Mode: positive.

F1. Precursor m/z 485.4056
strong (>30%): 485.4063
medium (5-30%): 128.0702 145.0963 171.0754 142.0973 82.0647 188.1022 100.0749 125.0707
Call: Fragments with one fitting formula: 171.0754 C7H11N2O3+, 145.0963 C6H13N2O2+, 82.0647 C5H8N+. Tentative formulas, best first: C26H53N4O4+ (100% of fragment height). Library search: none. Observed at 684 s.

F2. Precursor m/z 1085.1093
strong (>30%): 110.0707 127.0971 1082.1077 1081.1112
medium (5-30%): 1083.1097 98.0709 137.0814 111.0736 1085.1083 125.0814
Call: Fragments with one fitting formula: 127.0971 C5H11N4+, 125.0814 C5H9N4+, 110.0707 C5H8N3+, 98.0709 C4H8N3+. Possible markers: 110.0707 (histidine immonium). Formula: undetermined. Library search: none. Observed at 694 s.

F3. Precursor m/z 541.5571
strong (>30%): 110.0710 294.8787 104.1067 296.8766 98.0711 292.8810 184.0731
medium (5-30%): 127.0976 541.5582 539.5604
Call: Fragments with one fitting formula: 110.0710 C5H8N3+, 104.1067 C5H14NO+. Possible markers: 110.0710 (histidine immonium), 104.1067 (choline). Formula: undetermined. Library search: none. Observed at 696 s.

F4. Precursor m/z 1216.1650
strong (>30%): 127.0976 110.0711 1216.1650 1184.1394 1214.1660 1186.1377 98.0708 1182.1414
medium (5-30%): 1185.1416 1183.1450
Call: Mass differences fit CH4O to 1184.1394. Fragments with one fitting formula: 98.0708 C4H8N3+. Formula: undetermined. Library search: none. Observed at 697 s.

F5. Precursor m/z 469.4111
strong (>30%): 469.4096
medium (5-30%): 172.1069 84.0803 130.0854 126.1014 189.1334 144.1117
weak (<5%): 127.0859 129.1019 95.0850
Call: Fragments with one fitting formula: 172.1069 C7H14N3O2+, 95.0850 C7H11+, 84.0803 C5H10N+. Possible markers: 84.0803 (lysine or pipecolate immonium). Tentative formulas, best first: C26H53N4O3+ (75% of fragment height). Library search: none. Observed at 700 s.

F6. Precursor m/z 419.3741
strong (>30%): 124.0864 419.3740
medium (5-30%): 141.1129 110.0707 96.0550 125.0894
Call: Fragments with one fitting formula: 141.1129 C6H13N4+, 124.0864 C6H10N3+, 110.0707 C5H8N3+, 96.0550 C4H6N3+. Tentative formulas, best first: C25H47N4O+ (89% of fragment height). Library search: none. Observed at 704 s.

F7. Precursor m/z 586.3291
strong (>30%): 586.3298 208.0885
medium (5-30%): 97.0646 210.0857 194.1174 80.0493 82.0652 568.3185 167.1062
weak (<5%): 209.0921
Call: Mass differences fit H2O to 568.3185. Fragments with one fitting formula: 82.0652 C5H8N+, 80.0493 C5H6N+. Tentative formulas, best first: C35H44N3O5+ (91% of fragment height). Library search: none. Observed at 708 s.

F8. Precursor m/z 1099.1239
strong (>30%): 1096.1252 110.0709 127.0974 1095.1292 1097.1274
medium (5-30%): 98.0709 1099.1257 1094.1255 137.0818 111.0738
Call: Fragments with one fitting formula: 127.0974 C5H11N4+, 110.0709 C5H8N3+, 98.0709 C4H8N3+. Possible markers: 110.0709 (histidine immonium). Formula: undetermined. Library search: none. Observed at 710 s.

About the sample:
Sample origin: Iotrochota (sponge)
Study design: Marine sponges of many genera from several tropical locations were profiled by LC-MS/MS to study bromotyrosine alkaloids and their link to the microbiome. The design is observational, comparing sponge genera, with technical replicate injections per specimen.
Sample metadata: method: C18 reversed phase, positive ESI, Bruker ImpactII Qq-TOF; setting: Solomon Islands; extract: dichloromethane-methanol (1:1); material: frozen sponge tissue
Study: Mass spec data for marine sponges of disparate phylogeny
Tags: Marine sponge, Natural products
Repository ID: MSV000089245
